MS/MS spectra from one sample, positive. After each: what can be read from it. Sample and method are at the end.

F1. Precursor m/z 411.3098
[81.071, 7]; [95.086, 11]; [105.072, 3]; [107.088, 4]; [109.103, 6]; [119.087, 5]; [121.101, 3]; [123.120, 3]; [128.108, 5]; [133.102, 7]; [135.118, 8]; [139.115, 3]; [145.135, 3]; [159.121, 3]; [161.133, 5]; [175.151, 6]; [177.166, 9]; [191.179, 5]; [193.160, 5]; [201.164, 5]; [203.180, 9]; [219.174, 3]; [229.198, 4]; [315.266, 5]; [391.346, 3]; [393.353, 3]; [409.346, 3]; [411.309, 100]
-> Low-mass fragments fit 161.133 C12H17+, 145.135 C7H17N2O+, 135.118 C10H15+, 133.102 C10H13+, 95.086 C7H11+, 81.071 C6H9+. tR 6.5 min.

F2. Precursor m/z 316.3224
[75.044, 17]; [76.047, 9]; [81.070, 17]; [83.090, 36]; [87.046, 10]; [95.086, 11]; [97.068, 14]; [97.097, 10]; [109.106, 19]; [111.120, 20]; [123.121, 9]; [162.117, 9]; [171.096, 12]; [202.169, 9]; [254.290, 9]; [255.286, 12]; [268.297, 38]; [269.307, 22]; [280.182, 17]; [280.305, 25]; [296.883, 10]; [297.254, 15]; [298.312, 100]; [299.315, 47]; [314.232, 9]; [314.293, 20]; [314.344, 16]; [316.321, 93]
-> Best ion formula, uncertain: C19H42NO2+. tR 6.5 min.

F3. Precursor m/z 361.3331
[83.085, 6] "C6H11+"; [85.101, 7] "C6H13+"; [89.060, 100]; [91.077, 5]; [98.103, 4]; [99.118, 5] "C7H15+"; [102.096, 4]; [107.074, 11]; [110.075, 5]; [114.138, 5]; [133.088, 35]; [141.149, 4]; [151.098, 74] "C6H15O4+"; [152.098, 8]; [195.133, 4]; [203.126, 4]; [211.249, 9]; [217.189, 4]; [219.123, 4]; [257.215, 4]; [299.301, 7]; [312.358, 5]; [341.264, 4]; [341.358, 15]; [343.259, 4]; [359.237, 5]; [359.298, 6]; [359.369, 14]
-> Ion C21H45O4+, likely [M+H]+ of C21H44O4; structure open. A better scan would help confirm this. Estimated probability 0.82. tR 6.5 min.
Possible structures for C21H44O4 [M+H]+ (probability): 2-[2-(2-pentadecoxyethoxy)ethoxy]ethanol, CCCCCCCCCCCCCCCOCCOCCOCCO (0.37) | 2-[2-[2-(3,7,11-trimethyldodecoxy)ethoxy]ethoxy]ethanol, CC(C)CCCC(C)CCCC(C)CCOCCOCCOCCO (0.03) | something else (0.60)

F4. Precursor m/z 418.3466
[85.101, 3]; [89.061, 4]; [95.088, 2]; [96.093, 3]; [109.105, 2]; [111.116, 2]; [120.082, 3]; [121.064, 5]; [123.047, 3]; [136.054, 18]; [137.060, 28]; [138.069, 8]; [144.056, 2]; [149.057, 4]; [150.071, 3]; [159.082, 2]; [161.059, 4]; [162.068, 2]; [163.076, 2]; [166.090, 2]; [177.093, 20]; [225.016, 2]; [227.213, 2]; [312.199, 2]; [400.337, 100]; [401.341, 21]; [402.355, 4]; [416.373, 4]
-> Mass differences fit H2O to 400.337. Formula candidates: C23H49NO3P+ (56% of fragment height). tR 6.5 min.

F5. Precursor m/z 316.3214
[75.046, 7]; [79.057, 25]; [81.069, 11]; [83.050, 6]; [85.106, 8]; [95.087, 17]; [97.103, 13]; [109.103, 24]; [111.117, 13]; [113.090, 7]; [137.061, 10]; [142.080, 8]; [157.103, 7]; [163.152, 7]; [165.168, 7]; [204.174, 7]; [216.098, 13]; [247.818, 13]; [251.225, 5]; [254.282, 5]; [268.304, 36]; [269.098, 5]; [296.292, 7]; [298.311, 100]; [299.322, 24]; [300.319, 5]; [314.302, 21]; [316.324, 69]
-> Ion C19H42NO2+, likely [M+H]+ of C19H41NO2; structure open. tR 6.6 min.

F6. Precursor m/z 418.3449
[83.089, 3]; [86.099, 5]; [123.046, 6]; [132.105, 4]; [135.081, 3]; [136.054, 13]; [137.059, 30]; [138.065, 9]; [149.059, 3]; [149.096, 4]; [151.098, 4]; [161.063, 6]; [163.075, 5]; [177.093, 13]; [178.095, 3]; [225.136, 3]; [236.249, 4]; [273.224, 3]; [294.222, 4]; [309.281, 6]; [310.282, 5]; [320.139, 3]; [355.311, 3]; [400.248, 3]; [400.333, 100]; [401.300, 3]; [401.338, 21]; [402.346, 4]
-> Formula candidates: C25H44N3O2+ (49% of fragment height). tR 6.6 min.

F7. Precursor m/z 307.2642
[81.071, 100] "C6H9+"; [83.088, 18]; [95.086, 74] "C7H11+"; [97.102, 34] "C7H13+"; [109.103, 94] "C8H13+"; [111.115, 15]; [123.118, 34] "C9H15+"; [137.134, 41] "C10H17+"; [145.097, 16]; [151.118, 13]; [151.149, 27] "C11H19+"; [161.131, 18]; [163.147, 12]; [165.163, 29]; [175.150, 12] "C13H19+"; [179.177, 13]; [187.151, 16]; [193.159, 25] "C13H21O+"; [194.158, 12]; [205.159, 13] "C14H21O+"; [208.183, 15]; [209.153, 23]; [251.199, 24]; [271.237, 26]; [289.248, 32]; [305.157, 32]; [305.291, 33]; [307.264, 76] "C20H35O2+ precursor"
-> Ion C20H35O2+, likely [M+H]+ of C20H34O2; structure open. Estimated probability 0.76. tR 6.6 min.

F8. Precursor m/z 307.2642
[81.071, 90]; [83.089, 22]; [93.070, 13] "C7H9+"; [95.087, 81] "C7H11+"; [97.103, 30] "C7H13+"; [107.087, 16] "C8H11+"; [109.101, 100] "C8H13+"; [111.121, 13]; [121.100, 25]; [123.118, 56] "C9H15+"; [133.102, 13] "C10H13+"; [135.118, 23] "C10H15+"; [137.132, 48]; [151.113, 12] "C10H15O+"; [151.151, 26]; [161.133, 13] "C12H17+"; [165.165, 25] "C12H21+"; [173.133, 15]; [175.157, 14]; [189.168, 14]; [191.180, 13] "C14H23+"; [207.175, 24] "C14H23O+"; [209.154, 15] "C13H21O2+"; [271.242, 30] "C20H31+"; [289.254, 57] "C20H33O+"; [305.157, 19]; [305.293, 59]; [307.267, 45] "C20H35O2+ precursor"
-> Ion C20H35O2+, likely [M+H]+ of C20H34O2; structure open. Estimated probability 0.78. tR 6.6 min.

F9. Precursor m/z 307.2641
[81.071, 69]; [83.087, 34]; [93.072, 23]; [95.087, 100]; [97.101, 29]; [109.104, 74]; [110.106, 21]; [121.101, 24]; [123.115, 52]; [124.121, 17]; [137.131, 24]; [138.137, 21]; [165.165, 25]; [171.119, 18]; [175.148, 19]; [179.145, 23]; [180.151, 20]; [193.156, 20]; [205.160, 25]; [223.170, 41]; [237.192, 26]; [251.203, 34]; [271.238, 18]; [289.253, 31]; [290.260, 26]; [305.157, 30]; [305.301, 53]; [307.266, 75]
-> Composition C20H35O2+; not identified further. tR 6.6 min.

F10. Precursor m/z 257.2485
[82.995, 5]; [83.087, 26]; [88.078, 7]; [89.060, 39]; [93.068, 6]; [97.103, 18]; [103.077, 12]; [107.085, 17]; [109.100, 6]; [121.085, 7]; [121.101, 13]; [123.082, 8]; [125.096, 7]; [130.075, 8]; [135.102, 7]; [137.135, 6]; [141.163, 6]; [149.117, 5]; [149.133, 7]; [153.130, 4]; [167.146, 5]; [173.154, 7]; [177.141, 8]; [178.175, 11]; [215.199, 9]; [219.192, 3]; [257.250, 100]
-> Ion C16H33O2+, likely [M+H]+ of C16H32O2; structure open. tR 6.7 min.

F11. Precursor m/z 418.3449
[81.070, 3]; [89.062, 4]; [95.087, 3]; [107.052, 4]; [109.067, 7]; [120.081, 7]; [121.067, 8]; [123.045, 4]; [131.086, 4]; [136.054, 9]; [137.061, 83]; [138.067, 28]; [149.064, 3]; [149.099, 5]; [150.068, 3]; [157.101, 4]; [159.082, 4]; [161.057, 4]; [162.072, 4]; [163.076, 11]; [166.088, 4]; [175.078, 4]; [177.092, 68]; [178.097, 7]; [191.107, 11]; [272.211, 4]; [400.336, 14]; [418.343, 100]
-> Mass differences fit H2O to 400.336. Low-mass fragments fit 166.088 C9H12NO2+, 137.061 C8H9O2+, 131.086 C10H11+, 120.081 C8H10N+. Formula candidates: C25H44N3O2+ (67% of fragment height). tR 6.7 min.

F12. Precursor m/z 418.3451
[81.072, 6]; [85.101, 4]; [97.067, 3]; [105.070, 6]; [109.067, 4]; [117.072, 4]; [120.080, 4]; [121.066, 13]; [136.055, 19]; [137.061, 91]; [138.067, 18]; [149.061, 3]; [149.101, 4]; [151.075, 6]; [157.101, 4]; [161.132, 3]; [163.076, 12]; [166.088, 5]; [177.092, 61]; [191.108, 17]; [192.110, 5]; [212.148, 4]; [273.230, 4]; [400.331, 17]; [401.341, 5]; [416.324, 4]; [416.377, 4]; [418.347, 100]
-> Formula candidates: C25H44N3O2+ (63% of fragment height). If right, neutral C25H43N3O2, [M+H]+. Under C25H44N3O2+: peaks explained: 191.108 C12H15O2+, 177.092 C11H13O2+, 166.088 C9H12NO2+, 163.076 C10H11O2+, 138.067 C6H8N3O+, 137.061 C8H9O2+, 121.066 C8H9O+, 105.070 C8H9+. tR 6.7 min.

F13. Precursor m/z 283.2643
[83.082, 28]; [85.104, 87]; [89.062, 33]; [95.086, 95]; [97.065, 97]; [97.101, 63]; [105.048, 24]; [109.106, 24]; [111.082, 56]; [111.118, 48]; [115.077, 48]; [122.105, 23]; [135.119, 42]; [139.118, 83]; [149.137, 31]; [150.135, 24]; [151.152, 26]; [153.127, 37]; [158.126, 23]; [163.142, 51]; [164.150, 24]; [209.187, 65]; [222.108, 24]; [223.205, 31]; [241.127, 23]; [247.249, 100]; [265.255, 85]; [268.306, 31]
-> Composition C18H35O2+; not identified further. Much of the strong signal is not assigned to this ion. tR 6.9 min.

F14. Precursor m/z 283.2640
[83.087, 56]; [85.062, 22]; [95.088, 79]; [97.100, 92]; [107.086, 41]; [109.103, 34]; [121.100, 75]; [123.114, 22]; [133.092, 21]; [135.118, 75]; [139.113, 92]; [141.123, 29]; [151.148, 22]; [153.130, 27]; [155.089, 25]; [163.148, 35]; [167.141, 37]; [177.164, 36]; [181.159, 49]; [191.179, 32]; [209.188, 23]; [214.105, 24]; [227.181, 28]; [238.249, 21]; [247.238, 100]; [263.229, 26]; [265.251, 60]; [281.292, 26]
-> Low-mass fragments fit 151.148 C11H19+, 139.113 C9H15O+, 83.087 C6H11+. tR 6.9 min.

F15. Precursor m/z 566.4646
[89.061, 4]; [109.102, 1]; [133.088, 2]; [287.147, 1]; [311.295, 100] "C20H39O2+"; [312.299, 19]; [313.301, 2]; [549.438, 5] "C30H61O8+"; [550.438, 1]; [566.464, 1] "C30H64NO8+ precursor"
-> [M+NH4]+ of C30H60O8; probably CCCCCCCCCCCCCCCCCC(=O)OCCOCCOCCOCCOCCOCCO or a near isomer. Class: Fatty Acyls. Estimated probability 0.72. tR 7.0 min.
Possible structures for C30H60O8 [M+NH4]+ (probability): CCCCCCCCCCCCCCCCCC(=O)OCCOCCOCCOCCOCCOCCO (0.72) | something else (0.28)

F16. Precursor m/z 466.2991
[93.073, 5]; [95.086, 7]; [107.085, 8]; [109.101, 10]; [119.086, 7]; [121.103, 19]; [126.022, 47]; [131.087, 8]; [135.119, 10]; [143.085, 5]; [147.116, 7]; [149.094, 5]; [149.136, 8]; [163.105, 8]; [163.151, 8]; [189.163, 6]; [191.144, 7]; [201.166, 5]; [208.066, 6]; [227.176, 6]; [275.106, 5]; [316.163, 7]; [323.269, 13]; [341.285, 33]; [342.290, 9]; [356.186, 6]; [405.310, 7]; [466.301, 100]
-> Composition C26H44NO4S+; not identified further. tR 7.0 min.

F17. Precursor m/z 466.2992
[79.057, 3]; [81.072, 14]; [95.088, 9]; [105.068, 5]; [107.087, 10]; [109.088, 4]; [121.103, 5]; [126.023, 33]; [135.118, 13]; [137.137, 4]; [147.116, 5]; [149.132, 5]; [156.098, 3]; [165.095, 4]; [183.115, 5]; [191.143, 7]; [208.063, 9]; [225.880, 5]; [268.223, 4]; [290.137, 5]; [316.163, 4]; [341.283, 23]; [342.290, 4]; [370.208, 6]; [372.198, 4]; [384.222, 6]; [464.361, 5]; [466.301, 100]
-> Composition C26H44NO4S+; not identified further. tR 7.0 min.

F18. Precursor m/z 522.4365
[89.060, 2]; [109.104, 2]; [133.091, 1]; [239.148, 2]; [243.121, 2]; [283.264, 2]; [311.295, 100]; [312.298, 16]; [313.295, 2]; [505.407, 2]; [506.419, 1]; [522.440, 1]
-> Composition C28H60NO7+; not identified further. Much of the strong signal is not assigned to this ion. tR 7.1 min.

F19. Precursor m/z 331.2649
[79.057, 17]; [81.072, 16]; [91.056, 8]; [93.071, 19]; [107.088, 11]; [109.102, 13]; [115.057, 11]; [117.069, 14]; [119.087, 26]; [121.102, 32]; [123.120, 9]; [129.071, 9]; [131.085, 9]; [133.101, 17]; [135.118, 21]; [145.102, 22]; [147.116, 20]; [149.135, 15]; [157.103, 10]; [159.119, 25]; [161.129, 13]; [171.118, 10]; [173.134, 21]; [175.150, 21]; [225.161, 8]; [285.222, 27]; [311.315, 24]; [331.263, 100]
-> Composition C22H35O2+; not identified further. A better scan would help confirm this. tR 7.1 min.

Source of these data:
Source: Homo sapiens
Instrument: maXis
Preparation in this study: Fecal extracts analysed by untargeted LC-MS/MS on a Bruker maXis qTOF mass spectrometer.
Run details: plant types per week: fewer than 5; material: feces; method: maXis qTOF LC-MS/MS
Title: Feature-Based Molecular Networking Workshop - American Gut subset with metadata for plant consumption
Keywords: AMG, workshop, feature-based molecular networking
